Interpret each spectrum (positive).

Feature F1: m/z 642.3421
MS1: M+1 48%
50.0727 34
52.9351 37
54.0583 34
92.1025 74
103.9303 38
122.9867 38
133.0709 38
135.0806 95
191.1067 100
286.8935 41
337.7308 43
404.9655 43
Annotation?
Best ion formula, uncertain: C39H48NO7+. Some main peaks are unassigned, so the spectrum may be mixed. Retention time: 4.4 min. Energy setting: 30.

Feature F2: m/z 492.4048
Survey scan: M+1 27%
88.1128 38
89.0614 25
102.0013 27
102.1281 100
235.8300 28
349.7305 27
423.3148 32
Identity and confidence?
Best ion formula, uncertain: C30H54NO4+. Estimated probability 0.67. Retention time: 4.4 min. Energy setting: 30.
Fragment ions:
  102.1281 C6H16N+
  88.1128 C5H14N+

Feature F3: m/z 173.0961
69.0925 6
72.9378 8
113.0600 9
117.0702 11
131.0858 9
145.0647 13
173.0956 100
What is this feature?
C12H13O+; most likely C12H12O as [M+H]+. No structure assigned. Estimated probability 0.83. The spectrum may be mixed. Retention time: 4.4 min. Energy setting: 30.
Fragment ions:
  173.0956 C12H13O+ (precursor)
  145.0647 C10H9O+ (loss of C2H4)
  131.0858 C10H11+ (loss of C2H2O)
  117.0702 C9H9+ (loss of C3H4O)
Possible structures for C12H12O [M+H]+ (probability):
  2-ethoxynaphthalene, CCOc1ccc2ccccc2c1, p=0.49
  1-ethoxynaphthalene, CCOc1cccc2ccccc12, p=0.07
  2,3,3a,5-tetrahydro-1H-acenaphthylen-4-one, O=C1Cc2cccc3c2C(CC3)C1, p=0.05
  none of these, p=0.39

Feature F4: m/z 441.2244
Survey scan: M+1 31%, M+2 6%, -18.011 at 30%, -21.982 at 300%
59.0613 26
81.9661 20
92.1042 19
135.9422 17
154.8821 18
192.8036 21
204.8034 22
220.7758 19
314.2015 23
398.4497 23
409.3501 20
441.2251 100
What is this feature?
Composition C24H34NaO6+; not identified further. This ion alone may not settle the call. Some main peaks are unassigned, so the spectrum may be mixed. Retention time: 4.4 min. Energy setting: 30.

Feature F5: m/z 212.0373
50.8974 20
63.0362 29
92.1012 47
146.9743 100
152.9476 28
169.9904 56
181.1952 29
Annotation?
Probably not a sample metabolite as such: iron adduct ion, FeC8H14NO2+. This scan alone may not settle the call. Estimated probability 0.70. The spectrum may be mixed. Retention time: 4.4 min. Energy setting: 30.

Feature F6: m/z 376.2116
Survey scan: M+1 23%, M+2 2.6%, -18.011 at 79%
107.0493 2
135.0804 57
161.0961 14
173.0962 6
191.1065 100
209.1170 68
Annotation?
[M+NH4]+ of C21H26O5, probably Bisphenol A (2,3-dihydroxypropyl) glycidyl ether, CC(C)(c1ccc(OCC(O)CO)cc1)c1ccc(OCC2CO2)cc1. Likely class: Benzene and substituted derivatives. Estimated probability 0.88. Retention time: 4.5 min. Energy setting: 30.
Fragment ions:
  209.1170 C12H17O3+ from *C(C)(C)c1ccc(OCC(O)CO)cc1
  191.1065 C12H15O2+ from *C(C)(C)c1ccc(OCC2CO2)cc1
  173.0962 C12H13O+
  161.0961 C11H13O+
  135.0804 C9H11O+
Possible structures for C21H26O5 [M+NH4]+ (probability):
  Bisphenol A (2,3-dihydroxypropyl) glycidyl ether, CC(C)(c1ccc(OCC(O)CO)cc1)c1ccc(OCC2CO2)cc1, p=0.88
  none of these, p=0.12

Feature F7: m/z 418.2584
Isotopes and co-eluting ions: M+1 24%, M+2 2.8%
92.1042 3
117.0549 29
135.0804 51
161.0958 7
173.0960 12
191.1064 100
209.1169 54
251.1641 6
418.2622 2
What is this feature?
Best ion formula, uncertain: C24H36NO5+. This ion alone may not settle the call. Estimated probability 0.76. Retention time: 4.5 min. Energy setting: 30.
Fragment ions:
  418.2622 C24H36NO5+ (precursor)
  191.1064 C12H15O2+
  173.0960 C12H13O+
  161.0958 C11H13O+
  135.0804 C9H11O+
  117.0549 C5H9O3+

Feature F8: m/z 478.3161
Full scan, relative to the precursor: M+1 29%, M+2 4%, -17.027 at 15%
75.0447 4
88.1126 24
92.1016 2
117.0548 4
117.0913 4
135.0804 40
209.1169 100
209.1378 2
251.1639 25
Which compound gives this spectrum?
Best ion formula, uncertain: C27H44NO6+. Retention time: 4.5 min. Energy setting: 30.

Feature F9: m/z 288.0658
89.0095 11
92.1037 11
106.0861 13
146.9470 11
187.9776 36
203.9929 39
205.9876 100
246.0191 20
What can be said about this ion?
Formula: undetermined. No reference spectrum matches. The spectrum may be mixed. Retention time: 4.5 min. Energy setting: 30.

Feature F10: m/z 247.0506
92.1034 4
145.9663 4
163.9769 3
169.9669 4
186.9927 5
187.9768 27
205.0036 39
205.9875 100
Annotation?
Likely inorganic or metal-containing ion. Estimated probability 0.80. Retention time: 4.5 min. Energy setting: 30.

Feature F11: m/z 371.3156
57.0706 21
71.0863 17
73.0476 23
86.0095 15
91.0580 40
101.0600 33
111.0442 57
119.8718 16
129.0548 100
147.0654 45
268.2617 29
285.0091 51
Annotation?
[M+H]+ of C22H42O4, probably Di(2-ethylhexyl) adipate, CCCCC(CC)COC(=O)CCCCC(=O)OCC(CC)CCCC. Likely class: Fatty Acyls. Estimated probability 0.71. The spectrum may be mixed. Retention time: 4.5 min. Energy setting: 30.
Fragment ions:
  147.0654 C6H11O4+
  129.0548 C6H9O3+
  111.0442 C6H7O2+
  101.0600 C5H9O2+
  71.0863 C5H11+
  57.0706 C4H9+ from *CCCC
Possible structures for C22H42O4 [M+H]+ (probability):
  Di(2-ethylhexyl) adipate, CCCCC(CC)COC(=O)CCCCC(=O)OCC(CC)CCCC, p=0.71
  Dioctyl adipate, CCCCCCCCOC(=O)CCCCC(=O)OCCCCCCCC, p=0.07
  none of these, p=0.22

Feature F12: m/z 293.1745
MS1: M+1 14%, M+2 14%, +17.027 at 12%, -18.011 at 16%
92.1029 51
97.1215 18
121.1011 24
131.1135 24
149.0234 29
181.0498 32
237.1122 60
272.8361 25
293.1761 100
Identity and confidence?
Best ion formula, uncertain: C17H25O4+. Estimated probability 0.68. Retention time: 4.5 min. Energy setting: 30.
Fragment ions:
  293.1761 C17H25O4+ (precursor)
  237.1122 C13H17O4+ (loss of C4H8)
  181.0498 C9H9O4+
  149.0234 C8H5O3+
  121.1011 C9H13+

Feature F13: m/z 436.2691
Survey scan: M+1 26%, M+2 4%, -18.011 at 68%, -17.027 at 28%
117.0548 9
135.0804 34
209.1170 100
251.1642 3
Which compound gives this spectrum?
[M+NH4]+ of C24H34O6, probably CC(C)OCC(O)COc1ccc(C(C)(C)c2ccc(OCC(O)CO)cc2)cc1. Likely class: Benzene and substituted derivatives. Estimated probability 0.78. Retention time: 4.5 min. Energy setting: 30.
Fragment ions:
  209.1170 C12H17O3+
  135.0804 C9H11O+
  117.0548 C5H9O3+
Possible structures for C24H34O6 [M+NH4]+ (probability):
  CC(C)OCC(O)COc1ccc(C(C)(C)c2ccc(OCC(O)CO)cc2)cc1, p=0.78
  none of these, p=0.22

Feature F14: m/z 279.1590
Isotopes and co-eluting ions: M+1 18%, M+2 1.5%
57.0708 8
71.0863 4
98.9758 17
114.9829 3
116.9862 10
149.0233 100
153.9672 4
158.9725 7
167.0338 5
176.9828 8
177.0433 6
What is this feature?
Tentatively MEHP, CCCCC(CC)COC(=O)c1ccccc1C(=O)O (C16H22O4, [M+H]+). Likely class: Benzene and substituted derivatives. Estimated probability 0.55. Retention time: 4.5 min. Energy setting: 30.
Fragment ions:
  167.0338 C8H7O4+
  149.0233 C8H5O3+
  57.0708 C4H9+
Possible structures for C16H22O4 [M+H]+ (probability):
  MEHP, CCCCC(CC)COC(=O)c1ccccc1C(=O)O, p=0.55
  Dibutyl phthalate, CCCCOC(=O)c1ccccc1C(=O)OCCCC, p=0.08
  Octyl hydrogen phthalate, CCCCCCCCOC(=O)c1ccccc1C(=O)O, p=0.06
  Diisobutyl phthalate, CC(C)COC(=O)c1ccccc1C(=O)OCC(C)C, p=0.04
  none of these, p=0.27

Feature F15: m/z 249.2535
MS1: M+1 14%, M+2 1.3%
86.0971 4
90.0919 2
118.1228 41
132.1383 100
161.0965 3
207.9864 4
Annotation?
Formula: undetermined. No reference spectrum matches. Retention time: 4.5 min. Energy setting: 30.

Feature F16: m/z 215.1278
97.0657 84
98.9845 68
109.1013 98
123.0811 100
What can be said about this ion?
Best ion formula, uncertain: C11H19O4+. Estimated probability 0.58. The spectrum may be mixed. Retention time: 4.5 min. Energy setting: 30.
Fragment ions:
  123.0811 C8H11O+ (loss of C3H8O3)
  109.1013 C8H13+
  97.0657 C6H9O+

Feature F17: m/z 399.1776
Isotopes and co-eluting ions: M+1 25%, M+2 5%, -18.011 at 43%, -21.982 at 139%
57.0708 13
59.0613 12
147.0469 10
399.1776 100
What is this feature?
Composition C21H28NaO6+; not identified further. This ion alone may not settle the call. Retention time: 4.5 min. Energy setting: 30.

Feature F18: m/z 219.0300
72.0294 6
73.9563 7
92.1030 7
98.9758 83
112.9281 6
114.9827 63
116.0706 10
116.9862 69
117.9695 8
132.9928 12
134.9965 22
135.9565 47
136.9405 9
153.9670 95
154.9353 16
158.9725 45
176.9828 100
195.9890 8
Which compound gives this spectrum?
Likely inorganic or metal-containing ion. Estimated probability 0.80. The spectrum may be mixed. Retention time: 4.5 min. Energy setting: 30.

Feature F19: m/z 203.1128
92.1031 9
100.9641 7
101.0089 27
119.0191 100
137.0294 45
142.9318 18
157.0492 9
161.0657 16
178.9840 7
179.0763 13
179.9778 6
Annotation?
Probably not a sample metabolite as such: magnesium adduct ion, MgC8H19O4+. Estimated probability 0.80. The spectrum may be mixed. Retention time: 4.5 min. Energy setting: 30.

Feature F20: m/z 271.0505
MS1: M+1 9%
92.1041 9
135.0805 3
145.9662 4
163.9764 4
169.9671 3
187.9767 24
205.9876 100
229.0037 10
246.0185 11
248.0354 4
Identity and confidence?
Likely inorganic or metal-containing ion. Estimated probability 0.80. Retention time: 4.5 min. Energy setting: 30.

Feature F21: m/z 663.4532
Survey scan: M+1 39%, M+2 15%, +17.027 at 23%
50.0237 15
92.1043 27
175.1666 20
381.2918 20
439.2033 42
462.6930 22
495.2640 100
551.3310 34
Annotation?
Tentatively Tris(2,4-di-tert-butylphenyl)phosphate, CC(C)(C)c1ccc(OP(=O)(Oc2ccc(C(C)(C)C)cc2C(C)(C)C)Oc2ccc(C(C)(C)C)cc2C(C)(C)C)c(C(C)(C)C)c1 (C42H63O4P, [M+H]+). Retention time: 4.5 min. Energy setting: 30.

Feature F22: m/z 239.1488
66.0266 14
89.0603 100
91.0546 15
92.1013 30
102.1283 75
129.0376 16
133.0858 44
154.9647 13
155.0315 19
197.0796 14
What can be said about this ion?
Tentatively pentaethylene glycol, OCCOCCOCCOCCOCCO (C10H22O6, [M+H]+). The spectrum may be mixed. Retention time: 4.5 min. Energy setting: 30.

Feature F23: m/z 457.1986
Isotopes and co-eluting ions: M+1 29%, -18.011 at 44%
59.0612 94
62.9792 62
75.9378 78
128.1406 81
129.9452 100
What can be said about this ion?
Composition C24H34KO6+; not identified further. This ion alone may not settle the call. Some main peaks are unassigned, so the spectrum may be mixed. Retention time: 4.5 min. Energy setting: 30.

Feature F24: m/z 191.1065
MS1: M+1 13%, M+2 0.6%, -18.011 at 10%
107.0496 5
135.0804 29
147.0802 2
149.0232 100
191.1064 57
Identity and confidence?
Composition C12H15O2+; not identified further. This ion alone may not settle the call. Some main peaks are unassigned, so the spectrum may be mixed. Retention time: 4.5 min. Energy setting: 30.

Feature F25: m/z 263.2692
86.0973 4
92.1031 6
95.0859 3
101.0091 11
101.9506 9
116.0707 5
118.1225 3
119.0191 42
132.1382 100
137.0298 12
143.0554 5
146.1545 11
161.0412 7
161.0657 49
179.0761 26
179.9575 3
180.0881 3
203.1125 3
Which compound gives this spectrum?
Best ion formula, uncertain: C14H35N2O2+. Some main peaks are unassigned, so the spectrum may be mixed. The spectrum may be mixed. Retention time: 4.5 min. Energy setting: 30.

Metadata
Sample origin: Homo sapiens
Acquired on: Thermo Q Exactive Orbitrap
Sample metadata: method: lipidomics, positive mode; material: cultured CD34+-derived reticulocytes; extract: MeOH:MeCN:H2O (5:3:2)
Study: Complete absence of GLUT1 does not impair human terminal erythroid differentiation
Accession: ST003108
